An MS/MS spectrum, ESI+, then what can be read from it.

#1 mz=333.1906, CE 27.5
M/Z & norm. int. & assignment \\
147.044 & 1000 & C9H7O2+ (loss of C7H22O5) \\
167.070 & 551 & C9H11O3+ (loss of C7H18O4) \\
91.055 & 514 & C7H7+ \\
85.029 & 496 & C4H5O2+ \\
93.070 & 469 & C7H9+ \\
105.070 & 444 & C8H9+ \\
137.060 & 424 & C8H9O2+ (loss of C8H20O5) \\
119.049 & 379 & C8H7O+ \\
81.071 & 357 & C6H9+ \\
107.086 & 347 & C8H11+ \\
95.086 & 334 & C7H11+ \\
301.108 & 329 &  \\
71.050 & 315 & C4H7O+ \\
98.984 & 309 &  \\
119.086 & 298 & C9H11+ \\
69.071 & 293 & C5H9+ \\
79.055 & 267 & C6H7+ \\
121.065 & 266 & C8H9O+ \\
153.127 & 251 & C10H17O+ (loss of C6H12O6) \\
135.117 & 233 & C10H15+ (loss of C6H14O7) \\
181.086 & 230 & C10H13O3+ (loss of C6H16O4) \\
153.054 & 222 & C8H9O3+ (loss of C8H20O4) \\
Interpretation: Best ion formula, uncertain: C16H29O7+.

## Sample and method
Organism listed for the study: Cinnamomum camphora
Mass spectrometer: Q Exactive
Data set: Reference metabolome of Cinnamomum camphora, several tissues, redundant spectra removed
